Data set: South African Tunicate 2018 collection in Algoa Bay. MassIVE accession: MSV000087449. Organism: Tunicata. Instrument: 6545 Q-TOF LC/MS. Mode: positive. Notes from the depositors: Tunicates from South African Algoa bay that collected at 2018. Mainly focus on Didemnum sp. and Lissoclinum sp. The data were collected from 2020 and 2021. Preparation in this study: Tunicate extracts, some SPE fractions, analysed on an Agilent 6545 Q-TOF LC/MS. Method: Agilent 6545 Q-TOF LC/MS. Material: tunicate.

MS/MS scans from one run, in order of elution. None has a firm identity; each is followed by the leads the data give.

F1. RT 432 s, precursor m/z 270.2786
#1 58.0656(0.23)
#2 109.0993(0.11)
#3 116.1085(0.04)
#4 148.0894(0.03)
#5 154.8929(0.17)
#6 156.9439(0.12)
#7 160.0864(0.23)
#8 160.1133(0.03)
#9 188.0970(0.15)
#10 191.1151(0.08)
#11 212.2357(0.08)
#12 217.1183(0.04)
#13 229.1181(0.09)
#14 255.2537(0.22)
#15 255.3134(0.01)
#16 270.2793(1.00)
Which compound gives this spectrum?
Best ion formula, uncertain: C17H36NO+. A better scan would help confirm this.

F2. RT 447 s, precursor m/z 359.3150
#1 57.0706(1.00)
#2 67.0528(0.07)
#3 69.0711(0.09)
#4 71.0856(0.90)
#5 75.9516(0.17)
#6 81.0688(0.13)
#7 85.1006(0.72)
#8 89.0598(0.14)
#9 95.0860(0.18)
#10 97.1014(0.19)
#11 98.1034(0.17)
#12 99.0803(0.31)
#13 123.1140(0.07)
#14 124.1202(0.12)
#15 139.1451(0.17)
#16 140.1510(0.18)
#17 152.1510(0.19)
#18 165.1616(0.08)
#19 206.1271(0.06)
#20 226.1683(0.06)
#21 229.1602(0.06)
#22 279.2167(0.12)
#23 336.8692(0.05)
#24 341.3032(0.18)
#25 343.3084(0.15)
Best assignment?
Tentatively the lipid MG 18:0 (C21H42O4, [M+H]+). (p = 0.64).
Peak assignments: 57.0706 = C4H9+; 71.0856 = C5H11+; 85.1006 = C6H13+; 95.0860 = C7H11+; 97.1014 = C7H13+; 99.0803 = C6H11O+; 341.3032 = C21H41O3+ loss of H2O

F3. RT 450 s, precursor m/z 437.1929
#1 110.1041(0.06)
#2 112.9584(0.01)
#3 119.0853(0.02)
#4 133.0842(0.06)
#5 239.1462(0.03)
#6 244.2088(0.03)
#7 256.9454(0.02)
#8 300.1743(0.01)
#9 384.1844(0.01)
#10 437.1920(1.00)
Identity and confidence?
Best ion formula, uncertain: C24H30NaO6+. A better scan would help confirm this.

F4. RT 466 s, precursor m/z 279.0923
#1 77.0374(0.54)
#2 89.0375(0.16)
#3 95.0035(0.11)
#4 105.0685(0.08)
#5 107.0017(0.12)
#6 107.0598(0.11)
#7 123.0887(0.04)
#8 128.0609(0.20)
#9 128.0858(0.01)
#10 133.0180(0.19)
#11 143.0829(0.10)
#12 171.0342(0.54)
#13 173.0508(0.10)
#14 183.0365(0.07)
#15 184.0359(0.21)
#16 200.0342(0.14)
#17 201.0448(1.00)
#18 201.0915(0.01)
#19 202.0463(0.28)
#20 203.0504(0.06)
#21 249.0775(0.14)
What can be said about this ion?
[M+H]+ of C18H15OP, probably Triphenylphosphine oxide, O=P(c1ccccc1)(c1ccccc1)c1ccccc1.

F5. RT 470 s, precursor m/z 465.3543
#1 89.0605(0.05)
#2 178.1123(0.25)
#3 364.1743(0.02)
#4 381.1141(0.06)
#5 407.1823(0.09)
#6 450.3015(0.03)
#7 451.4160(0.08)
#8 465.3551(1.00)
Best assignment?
Best ion formula, uncertain: C26H50NaO5+. This ion alone may not settle the call.

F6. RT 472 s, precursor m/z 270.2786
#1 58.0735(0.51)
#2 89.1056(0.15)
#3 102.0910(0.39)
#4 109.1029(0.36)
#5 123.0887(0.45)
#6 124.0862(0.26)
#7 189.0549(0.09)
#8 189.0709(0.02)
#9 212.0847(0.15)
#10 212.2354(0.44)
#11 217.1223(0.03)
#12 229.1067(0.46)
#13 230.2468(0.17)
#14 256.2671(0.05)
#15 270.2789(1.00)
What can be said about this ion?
Best ion formula, uncertain: C17H36NO+. A better scan would help confirm this. Some main peaks are unassigned, so the spectrum may be mixed.

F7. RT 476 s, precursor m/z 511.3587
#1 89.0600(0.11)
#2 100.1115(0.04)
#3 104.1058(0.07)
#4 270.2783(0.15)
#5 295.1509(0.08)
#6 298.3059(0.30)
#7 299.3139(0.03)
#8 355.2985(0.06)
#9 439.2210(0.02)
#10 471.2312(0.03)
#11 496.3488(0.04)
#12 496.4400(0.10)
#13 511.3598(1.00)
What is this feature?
Low-mass fragments fit 100.1115 C6H14N+, 89.0600 C4H9O2+. Possible markers: 89.0600 (polyethylene glycol unit).

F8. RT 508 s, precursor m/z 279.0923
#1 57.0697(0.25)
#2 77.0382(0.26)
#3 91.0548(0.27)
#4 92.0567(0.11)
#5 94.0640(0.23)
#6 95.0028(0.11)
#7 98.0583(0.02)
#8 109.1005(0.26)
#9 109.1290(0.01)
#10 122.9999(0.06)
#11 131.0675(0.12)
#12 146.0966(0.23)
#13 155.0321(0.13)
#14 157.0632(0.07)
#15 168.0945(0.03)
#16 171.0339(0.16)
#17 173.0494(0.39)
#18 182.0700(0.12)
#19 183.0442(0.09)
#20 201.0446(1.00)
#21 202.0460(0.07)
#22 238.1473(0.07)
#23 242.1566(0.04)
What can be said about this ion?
Ion formula C18H16OP+; adduct and structure open.

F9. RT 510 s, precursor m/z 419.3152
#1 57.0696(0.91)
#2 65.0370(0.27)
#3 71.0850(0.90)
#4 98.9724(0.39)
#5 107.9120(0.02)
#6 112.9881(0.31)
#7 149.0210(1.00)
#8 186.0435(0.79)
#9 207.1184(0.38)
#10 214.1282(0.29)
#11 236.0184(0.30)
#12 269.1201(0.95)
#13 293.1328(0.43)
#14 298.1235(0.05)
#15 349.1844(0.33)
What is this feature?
Ion formula C26H43O4+; adduct and structure open. Some main peaks are unassigned, so the spectrum may be mixed.

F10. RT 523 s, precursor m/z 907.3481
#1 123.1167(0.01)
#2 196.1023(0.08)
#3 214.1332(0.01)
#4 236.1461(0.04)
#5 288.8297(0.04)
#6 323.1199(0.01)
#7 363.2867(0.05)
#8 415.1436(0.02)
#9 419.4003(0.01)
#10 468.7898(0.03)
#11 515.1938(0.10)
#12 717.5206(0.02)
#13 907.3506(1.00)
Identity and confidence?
[M+Na]+ of C53H58O8P2; best candidate, uncertain: CC(C)(c1ccccc1)c1ccc(OP2(=O)OCC3(CO2)COP(=O)(Oc2ccc(C(C)(C)c4ccccc4)cc2C(C)(C)c2ccccc2)OC3)c(C(C)(C)c2ccccc2)c1. This ion alone may not settle the call. (p = 0.58).
Peak assignments: 123.1167 = C9H15+; 214.1332 = C13H19NaO+•; 363.2867 = C21H40NaO3+; 907.3506 = C53H58NaO8P2+ (precursor)

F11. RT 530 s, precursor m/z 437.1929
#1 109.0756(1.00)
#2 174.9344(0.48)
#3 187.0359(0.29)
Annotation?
Best ion formula, uncertain: C24H30NaO6+. A better scan would help confirm this. Some main peaks are unassigned, so the spectrum may be mixed.

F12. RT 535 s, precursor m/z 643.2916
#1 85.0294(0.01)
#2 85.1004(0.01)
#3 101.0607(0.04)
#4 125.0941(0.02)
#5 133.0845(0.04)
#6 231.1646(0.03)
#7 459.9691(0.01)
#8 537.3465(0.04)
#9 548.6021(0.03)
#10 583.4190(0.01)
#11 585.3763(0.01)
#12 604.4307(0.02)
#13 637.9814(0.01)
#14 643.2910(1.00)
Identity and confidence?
Best ion formula, uncertain: C33H50NaO7P2+. This ion alone may not settle the call.

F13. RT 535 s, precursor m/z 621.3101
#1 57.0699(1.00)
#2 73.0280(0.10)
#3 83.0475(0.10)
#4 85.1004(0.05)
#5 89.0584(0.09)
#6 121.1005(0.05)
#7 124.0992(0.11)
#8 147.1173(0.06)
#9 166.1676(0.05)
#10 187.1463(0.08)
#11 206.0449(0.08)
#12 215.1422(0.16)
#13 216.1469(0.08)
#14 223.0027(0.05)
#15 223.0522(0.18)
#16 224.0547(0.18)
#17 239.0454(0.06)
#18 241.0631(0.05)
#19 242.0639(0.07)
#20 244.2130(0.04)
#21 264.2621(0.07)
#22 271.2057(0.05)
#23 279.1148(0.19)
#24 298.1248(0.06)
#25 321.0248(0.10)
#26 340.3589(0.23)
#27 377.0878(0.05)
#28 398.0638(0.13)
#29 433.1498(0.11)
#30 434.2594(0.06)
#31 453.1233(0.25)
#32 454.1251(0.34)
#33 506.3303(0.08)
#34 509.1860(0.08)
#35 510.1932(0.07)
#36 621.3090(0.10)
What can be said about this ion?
C33H51O7P2+; most likely C33H50O7P2 as [M+H]+. No structure assigned. A better scan would help confirm this. (p = 0.87).
Peak assignments: 57.0699 = C4H9+; 73.0280 = C3H5O2+; 85.1004 = C6H13+; 121.1005 = C9H13+; 147.1173 = C11H15+; 215.1422 = C15H19O+; 223.0522 = C11H12O3P+; 241.0631 = C11H14O4P+; 271.2057 = C19H27O+; 279.1148 = C15H20O3P+; 453.1233 = C21H27O7P2+ loss of C12H24; 509.1860 = C25H35O7P2+ loss of C8H16; 621.3090 = C33H51O7P2+ (precursor)
Candidates for C33H50O7P2 [M+H]+, with the chance of each: CC(C)(C)c1ccc(OP2OCC3(CO2)COP(=O)(Oc2ccc(C(C)(C)C)cc2C(C)(C)C)OC3)c(C(C)(C)C)c1, p=10%; CC(C)(C)c1ccc(OP2(=O)CC3(CO2)COP(=O)(Oc2ccc(C(C)(C)C)cc2C(C)(C)C)OC3)c(C(C)(C)C)c1 (in silico), p=3%; something else, p=87%

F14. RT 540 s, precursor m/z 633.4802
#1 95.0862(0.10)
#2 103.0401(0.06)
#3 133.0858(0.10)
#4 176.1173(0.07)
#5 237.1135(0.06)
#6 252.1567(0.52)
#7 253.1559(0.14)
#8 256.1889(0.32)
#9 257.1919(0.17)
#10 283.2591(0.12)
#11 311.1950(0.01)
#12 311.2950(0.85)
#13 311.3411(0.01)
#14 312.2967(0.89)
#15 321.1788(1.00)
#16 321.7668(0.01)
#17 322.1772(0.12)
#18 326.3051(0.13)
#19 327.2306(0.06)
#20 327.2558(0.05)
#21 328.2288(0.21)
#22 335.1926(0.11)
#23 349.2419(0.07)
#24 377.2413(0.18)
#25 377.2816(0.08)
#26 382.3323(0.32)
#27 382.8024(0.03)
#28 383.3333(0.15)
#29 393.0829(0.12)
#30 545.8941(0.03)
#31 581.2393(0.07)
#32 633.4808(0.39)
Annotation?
Best ion formula, uncertain: C35H66N2NaO6+. (p = 0.55).
Peak assignments: 95.0862 = C7H11+; 252.1567 = C12H23NNaO3+; 256.1889 = C12H27NNaO3+; 311.2950 = C20H39O2+; 321.1788 = C15H26N2NaO4+; 326.3051 = C20H40NO2+; 335.1926 = C16H28N2NaO4+; 377.2413 = C19H34N2NaO4+; 377.2816 = C22H37N2O3+; 382.3323 = C23H44NO3+; 633.4808 = C35H66N2NaO6+ (precursor)

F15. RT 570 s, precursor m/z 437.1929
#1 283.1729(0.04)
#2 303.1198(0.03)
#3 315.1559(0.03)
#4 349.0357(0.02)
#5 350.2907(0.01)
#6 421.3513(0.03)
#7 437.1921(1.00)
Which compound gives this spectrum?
Best ion formula, uncertain: C24H30NaO6+.

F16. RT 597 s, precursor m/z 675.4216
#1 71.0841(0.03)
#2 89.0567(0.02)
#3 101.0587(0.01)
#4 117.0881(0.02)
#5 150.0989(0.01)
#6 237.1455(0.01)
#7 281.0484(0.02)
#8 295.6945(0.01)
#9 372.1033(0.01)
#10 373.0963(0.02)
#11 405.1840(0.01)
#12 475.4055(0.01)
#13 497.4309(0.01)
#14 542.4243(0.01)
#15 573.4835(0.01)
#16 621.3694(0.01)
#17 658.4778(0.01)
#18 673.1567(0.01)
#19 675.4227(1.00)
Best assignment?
Best ion formula, uncertain: C40H60NaO7+. This ion alone may not settle the call.
